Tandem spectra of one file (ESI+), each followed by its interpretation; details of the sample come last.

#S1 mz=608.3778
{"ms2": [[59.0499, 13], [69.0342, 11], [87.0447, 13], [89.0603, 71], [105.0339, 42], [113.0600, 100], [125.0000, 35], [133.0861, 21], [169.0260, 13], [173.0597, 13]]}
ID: Small ions: 89.0603 C4H9O2+, 87.0447 C4H7O2+, 59.0499 C3H7O+. Retention 21.3 min.

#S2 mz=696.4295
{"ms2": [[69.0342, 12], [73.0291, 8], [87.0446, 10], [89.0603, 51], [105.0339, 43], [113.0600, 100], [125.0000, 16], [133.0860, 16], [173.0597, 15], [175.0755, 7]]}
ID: Small ions: 89.0603 C4H9O2+, 87.0446 C4H7O2+, 73.0291 C3H5O2+. Retention 21.3 min.

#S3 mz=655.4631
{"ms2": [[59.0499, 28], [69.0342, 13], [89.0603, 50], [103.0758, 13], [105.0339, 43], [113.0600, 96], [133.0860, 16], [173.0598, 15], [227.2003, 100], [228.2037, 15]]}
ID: Tentative composition C33H67O12+. This ion alone may not settle the call. Retention 21.3 min.

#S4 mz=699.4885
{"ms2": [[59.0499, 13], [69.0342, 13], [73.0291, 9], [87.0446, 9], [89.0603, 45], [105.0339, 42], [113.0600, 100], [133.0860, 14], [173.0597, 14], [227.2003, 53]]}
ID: [M+H]+ of C35H70O13; probably CCCCCCCCCCCC(=O)OCCOCCOCCOCCOCCOCCOCCOCCOCCOCCOCCOC or a near isomer. Retention 21.3 min.
Candidates for C35H70O13 [M+H]+, with the chance of each: 71% CCCCCCCCCCCC(=O)OCCOCCOCCOCCOCCOCCOCCOCCOCCOCCOCCOC; 29% something else

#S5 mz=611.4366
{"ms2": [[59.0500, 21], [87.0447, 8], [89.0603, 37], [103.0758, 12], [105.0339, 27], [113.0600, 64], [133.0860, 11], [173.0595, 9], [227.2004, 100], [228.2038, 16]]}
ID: Fragment formulas: 227.2004 C14H27O2+, 113.0600 C6H9O2+, 89.0603 C4H9O2+. Tentative composition C31H63O11+. Retention 21.3 min.

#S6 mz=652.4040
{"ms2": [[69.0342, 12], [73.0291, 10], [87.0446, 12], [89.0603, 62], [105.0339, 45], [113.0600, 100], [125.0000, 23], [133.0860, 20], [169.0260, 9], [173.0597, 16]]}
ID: Tentative composition C35H58NO10+. This spectrum alone may not be enough to confirm it. Retention 21.3 min.

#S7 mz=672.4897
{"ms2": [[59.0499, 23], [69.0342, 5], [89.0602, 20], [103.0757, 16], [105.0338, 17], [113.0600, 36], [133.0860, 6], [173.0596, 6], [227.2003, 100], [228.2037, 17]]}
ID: [M+NH4]+ of C33H66O12; a weak lead is CCCCCCCCCCCC(=O)OCCOCCOCCOCCOCCOCCOCCOCCOCCOCCOC or something close to it. Retention 21.3 min.
Candidates for C33H66O12 [M+NH4]+, with the chance of each: 58% CCCCCCCCCCCC(=O)OCCOCCOCCOCCOCCOCCOCCOCCOCCOCCOC; 42% something else

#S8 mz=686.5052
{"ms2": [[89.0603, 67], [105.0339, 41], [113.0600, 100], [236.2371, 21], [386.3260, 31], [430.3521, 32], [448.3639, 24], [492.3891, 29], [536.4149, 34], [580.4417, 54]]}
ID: Tentative composition C34H72NO12+. This spectrum alone may not be enough to confirm it. Retention 21.3 min.

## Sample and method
Species: Theonella swinhoei
Mass spectrometer: Q Exactive
Study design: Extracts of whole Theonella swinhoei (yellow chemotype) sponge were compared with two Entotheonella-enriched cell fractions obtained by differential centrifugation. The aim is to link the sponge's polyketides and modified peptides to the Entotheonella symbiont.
Strain: yellow chemotype
Data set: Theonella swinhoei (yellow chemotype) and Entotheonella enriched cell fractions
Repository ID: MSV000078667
